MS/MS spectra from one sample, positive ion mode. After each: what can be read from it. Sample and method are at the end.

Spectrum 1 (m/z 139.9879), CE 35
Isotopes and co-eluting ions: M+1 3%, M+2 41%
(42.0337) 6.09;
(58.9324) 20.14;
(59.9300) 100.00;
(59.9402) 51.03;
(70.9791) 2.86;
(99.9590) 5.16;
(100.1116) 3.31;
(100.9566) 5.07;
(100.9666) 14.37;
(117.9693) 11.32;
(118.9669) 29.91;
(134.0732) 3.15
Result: Reads as inorganic or metal-containing ion. (p = 0.80). Observed at 10.4 min.

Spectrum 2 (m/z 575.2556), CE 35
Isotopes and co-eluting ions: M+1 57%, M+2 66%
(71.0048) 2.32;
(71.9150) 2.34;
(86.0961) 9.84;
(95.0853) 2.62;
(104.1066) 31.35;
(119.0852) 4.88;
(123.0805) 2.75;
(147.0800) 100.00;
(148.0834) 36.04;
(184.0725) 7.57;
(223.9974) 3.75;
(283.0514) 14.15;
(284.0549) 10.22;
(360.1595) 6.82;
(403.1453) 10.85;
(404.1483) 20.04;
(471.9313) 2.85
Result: By mass alone: 104.1066 C5H14NO+, 86.0961 C5H12N+. Often a marker: 104.1066 (choline); isomers are possible. No confident formula. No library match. Observed at 10.4 min.

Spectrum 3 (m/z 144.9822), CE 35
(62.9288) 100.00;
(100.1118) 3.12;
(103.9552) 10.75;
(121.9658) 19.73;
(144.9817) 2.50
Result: Reads as inorganic or metal-containing ion. (p = 0.80) The spectrum may be mixed. Observed at 10.4 min.

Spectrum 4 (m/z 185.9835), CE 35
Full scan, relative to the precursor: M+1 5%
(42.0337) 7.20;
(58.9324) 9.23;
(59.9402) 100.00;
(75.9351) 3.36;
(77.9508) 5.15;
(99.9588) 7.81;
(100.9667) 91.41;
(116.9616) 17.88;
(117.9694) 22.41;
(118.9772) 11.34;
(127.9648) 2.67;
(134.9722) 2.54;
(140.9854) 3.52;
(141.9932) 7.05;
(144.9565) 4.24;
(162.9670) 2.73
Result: Reads as inorganic or metal-containing ion. (p = 0.80). Observed at 10.4 min.

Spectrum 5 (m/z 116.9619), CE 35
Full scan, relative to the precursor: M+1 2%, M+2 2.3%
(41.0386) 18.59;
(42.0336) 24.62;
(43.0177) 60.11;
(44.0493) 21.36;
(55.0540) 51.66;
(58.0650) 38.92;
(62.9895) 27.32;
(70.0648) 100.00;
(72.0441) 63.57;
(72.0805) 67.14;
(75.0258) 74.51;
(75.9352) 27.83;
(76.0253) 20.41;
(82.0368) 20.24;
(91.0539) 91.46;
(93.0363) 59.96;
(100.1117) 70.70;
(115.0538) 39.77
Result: No confident formula. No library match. Observed at 10.4 min.

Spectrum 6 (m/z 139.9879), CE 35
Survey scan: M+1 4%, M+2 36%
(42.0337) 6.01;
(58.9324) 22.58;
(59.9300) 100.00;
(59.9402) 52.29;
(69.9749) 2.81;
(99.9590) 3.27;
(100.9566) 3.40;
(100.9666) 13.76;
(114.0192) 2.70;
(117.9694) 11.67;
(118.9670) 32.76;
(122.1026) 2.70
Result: Reads as inorganic or metal-containing ion. (p = 0.80). Observed at 10.4 min.

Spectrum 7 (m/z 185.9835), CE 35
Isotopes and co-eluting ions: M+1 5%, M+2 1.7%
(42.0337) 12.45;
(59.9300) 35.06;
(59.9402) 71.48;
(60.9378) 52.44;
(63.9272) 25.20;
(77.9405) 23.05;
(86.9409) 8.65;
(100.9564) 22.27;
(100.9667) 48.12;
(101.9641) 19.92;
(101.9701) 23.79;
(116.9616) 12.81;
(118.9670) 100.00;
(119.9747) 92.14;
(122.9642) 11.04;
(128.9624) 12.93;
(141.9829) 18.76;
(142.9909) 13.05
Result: Reads as inorganic or metal-containing ion. (p = 0.80). Observed at 10.4 min.

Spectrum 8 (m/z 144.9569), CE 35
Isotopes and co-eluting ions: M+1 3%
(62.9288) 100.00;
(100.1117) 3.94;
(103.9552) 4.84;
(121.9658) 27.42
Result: Reads as inorganic or metal-containing ion. (p = 0.80). Observed at 10.4 min.

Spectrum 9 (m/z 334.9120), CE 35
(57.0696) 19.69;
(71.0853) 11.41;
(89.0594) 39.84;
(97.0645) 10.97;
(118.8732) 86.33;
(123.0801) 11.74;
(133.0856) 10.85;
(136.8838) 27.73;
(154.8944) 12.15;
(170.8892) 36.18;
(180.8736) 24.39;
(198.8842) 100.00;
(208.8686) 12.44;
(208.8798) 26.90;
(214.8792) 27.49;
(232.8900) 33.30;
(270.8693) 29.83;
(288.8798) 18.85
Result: By mass alone: 133.0856 C6H13O3+, 123.0801 C8H11O+, 97.0645 C6H9O+, 89.0594 C4H9O2+, 71.0853 C5H11+, 57.0696 C4H9+. Often a marker: 89.0594 (polyethylene glycol unit); isomers are possible. No confident formula. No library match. Observed at 10.4 min.

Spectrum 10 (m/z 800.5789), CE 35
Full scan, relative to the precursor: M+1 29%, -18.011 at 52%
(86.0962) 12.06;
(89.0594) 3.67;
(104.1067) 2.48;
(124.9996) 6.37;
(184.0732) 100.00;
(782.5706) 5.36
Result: Best ion formula, uncertain: C44H83NO9P+. Likely class: Glycerophospholipids. (p = 0.88). Observed at 10.4 min.
Peak formulas, by exact mass: 86.0962 C5H12N+; 124.9996 C2H6O4P+; 184.0732 C5H15NO4P+

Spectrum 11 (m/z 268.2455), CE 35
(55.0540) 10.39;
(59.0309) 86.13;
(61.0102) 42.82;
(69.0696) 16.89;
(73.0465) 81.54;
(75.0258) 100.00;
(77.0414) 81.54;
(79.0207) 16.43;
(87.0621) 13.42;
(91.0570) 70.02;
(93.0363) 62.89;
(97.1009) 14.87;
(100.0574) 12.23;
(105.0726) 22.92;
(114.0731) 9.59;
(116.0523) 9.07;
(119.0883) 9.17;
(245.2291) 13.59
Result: By mass alone: 55.0540 C4H7+. No confident formula. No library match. Observed at 10.4 min.

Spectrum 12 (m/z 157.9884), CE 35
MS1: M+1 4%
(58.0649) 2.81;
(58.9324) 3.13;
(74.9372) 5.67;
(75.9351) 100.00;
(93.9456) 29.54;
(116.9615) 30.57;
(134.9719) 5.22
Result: Reads as inorganic or metal-containing ion. (p = 0.80). Observed at 10.4 min.

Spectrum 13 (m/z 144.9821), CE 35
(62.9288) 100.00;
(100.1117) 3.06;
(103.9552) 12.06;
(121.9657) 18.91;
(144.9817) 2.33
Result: Reads as inorganic or metal-containing ion. (p = 0.80) The spectrum may be mixed. Observed at 10.4 min.

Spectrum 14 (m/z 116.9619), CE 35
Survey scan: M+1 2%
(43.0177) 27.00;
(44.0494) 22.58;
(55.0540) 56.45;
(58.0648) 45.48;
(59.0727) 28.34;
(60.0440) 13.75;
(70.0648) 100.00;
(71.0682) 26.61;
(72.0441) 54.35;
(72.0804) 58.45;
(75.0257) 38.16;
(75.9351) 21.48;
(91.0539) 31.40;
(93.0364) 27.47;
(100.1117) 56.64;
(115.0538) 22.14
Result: No confident formula. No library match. Observed at 10.5 min.

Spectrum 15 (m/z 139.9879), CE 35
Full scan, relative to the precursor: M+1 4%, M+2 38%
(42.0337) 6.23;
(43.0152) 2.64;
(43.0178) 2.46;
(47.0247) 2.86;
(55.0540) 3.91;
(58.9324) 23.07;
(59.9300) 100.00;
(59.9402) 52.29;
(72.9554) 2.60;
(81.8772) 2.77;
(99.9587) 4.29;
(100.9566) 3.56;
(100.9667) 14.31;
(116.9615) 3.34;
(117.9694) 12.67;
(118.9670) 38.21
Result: Reads as inorganic or metal-containing ion. (p = 0.80). Observed at 10.5 min.

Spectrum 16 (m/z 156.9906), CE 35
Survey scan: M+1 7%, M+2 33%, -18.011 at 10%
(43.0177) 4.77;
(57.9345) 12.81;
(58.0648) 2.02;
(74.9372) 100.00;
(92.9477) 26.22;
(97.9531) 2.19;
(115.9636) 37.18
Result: Reads as inorganic or metal-containing ion. (p = 0.80). Observed at 10.5 min.

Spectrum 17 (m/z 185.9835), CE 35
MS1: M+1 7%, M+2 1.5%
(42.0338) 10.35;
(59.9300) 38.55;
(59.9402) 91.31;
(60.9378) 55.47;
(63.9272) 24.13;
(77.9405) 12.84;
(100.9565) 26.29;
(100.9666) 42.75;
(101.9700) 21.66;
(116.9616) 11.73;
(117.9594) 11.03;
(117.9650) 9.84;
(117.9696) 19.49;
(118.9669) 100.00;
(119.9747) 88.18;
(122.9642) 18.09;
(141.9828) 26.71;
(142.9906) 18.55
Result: Reads as inorganic or metal-containing ion. (p = 0.80). Observed at 10.5 min.

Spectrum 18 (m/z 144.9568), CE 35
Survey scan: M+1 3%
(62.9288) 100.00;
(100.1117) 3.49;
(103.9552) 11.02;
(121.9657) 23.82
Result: Reads as inorganic or metal-containing ion. (p = 0.80). Observed at 10.5 min.

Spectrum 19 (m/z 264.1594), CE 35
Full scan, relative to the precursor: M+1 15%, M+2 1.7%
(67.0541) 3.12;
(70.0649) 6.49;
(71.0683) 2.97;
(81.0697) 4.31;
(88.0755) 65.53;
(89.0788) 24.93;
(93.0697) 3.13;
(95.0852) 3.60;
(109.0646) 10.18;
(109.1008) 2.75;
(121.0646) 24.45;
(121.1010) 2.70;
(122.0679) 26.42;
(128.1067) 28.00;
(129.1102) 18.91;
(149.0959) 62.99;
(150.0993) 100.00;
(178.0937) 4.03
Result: Ion C15H22NO3+, likely [M+H]+ of C15H21NO3; structure open. (p = 0.96). Observed at 10.5 min.
Peak formulas, by exact mass: 70.0649 C4H8N+; 81.0697 C6H9+; 88.0755 C4H10NO+; 109.0646 C7H9O+; 121.0646 C8H9O+; 128.1067 C7H14NO+; 149.0959 C10H13O+
Ranked candidates for C15H21NO3 [M+H]+: 1-(4-methoxyphenyl)-2-methyl-2-morpholin-4-ylpropan-1-one, COc1ccc(C(=O)C(C)(C)N2CCOCC2)cc1, p=0.27; 1-(3-methoxyphenyl)-2-methyl-2-morpholin-4-ylpropan-1-one, COc1cccc(C(=O)C(C)(C)N2CCOCC2)c1, p=0.05; 2-(4-methoxyphenyl)-2-methyl-1-morpholin-4-ylpropan-1-one, COc1ccc(C(C)(C)C(=O)N2CCOCC2)cc1, p=0.04; other, p=0.64

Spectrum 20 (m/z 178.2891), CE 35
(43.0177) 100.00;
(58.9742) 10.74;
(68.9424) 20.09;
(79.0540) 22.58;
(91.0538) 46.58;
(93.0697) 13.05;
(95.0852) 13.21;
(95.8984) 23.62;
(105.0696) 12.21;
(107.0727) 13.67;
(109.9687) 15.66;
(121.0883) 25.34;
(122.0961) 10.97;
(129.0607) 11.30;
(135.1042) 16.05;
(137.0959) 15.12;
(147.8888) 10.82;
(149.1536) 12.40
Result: No confident formula. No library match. Observed at 10.5 min.

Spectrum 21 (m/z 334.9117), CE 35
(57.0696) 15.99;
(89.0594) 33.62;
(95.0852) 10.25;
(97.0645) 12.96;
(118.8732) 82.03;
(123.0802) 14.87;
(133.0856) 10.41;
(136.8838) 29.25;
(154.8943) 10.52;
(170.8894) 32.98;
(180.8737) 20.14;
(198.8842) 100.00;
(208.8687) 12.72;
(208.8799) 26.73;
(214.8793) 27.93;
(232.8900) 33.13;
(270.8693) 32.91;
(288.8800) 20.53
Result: By mass alone: 133.0856 C6H13O3+, 123.0802 C8H11O+, 97.0645 C6H9O+, 95.0852 C7H11+, 89.0594 C4H9O2+, 57.0696 C4H9+. Often a marker: 89.0594 (polyethylene glycol unit); isomers are possible. No confident formula. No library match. Observed at 10.5 min.

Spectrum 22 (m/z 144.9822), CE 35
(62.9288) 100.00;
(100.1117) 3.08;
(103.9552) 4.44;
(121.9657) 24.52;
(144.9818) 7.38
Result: Reads as inorganic or metal-containing ion. (p = 0.80) The spectrum may be mixed. Observed at 10.5 min.

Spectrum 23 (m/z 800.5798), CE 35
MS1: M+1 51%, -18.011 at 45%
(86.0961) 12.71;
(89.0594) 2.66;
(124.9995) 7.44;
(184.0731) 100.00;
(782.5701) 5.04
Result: Best ion formula, uncertain: C44H83NO9P+. Likely class: Glycerophospholipids. (p = 0.88). Observed at 10.5 min.
Peak formulas, by exact mass: 86.0961 C5H12N+; 124.9995 C2H6O4P+; 184.0731 C5H15NO4P+

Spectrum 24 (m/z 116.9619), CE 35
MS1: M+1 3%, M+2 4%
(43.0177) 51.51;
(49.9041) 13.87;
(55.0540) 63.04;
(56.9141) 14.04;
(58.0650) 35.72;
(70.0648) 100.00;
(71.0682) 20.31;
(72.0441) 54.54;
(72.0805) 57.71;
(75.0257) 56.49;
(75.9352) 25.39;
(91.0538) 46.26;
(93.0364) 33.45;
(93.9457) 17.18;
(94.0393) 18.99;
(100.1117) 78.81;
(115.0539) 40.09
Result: No confident formula. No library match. Observed at 10.5 min.

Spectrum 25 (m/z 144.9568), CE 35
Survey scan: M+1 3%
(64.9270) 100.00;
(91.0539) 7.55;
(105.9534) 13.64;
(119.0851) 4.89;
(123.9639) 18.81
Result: Reads as inorganic or metal-containing ion. (p = 0.80). Observed at 10.5 min.

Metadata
Organism: Homo sapiens
Acquired on: Thermo Orbitrap Fusion Lumos Tribrid
Study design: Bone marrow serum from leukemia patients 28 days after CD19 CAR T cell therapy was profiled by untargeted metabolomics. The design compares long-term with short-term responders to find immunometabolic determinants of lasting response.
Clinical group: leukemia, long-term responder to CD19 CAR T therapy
Material: bone marrow serum
Treatment: CD19 CAR T cell therapy
Method: reversed-phase positive
Time: day 28 after CAR T infusion
Study: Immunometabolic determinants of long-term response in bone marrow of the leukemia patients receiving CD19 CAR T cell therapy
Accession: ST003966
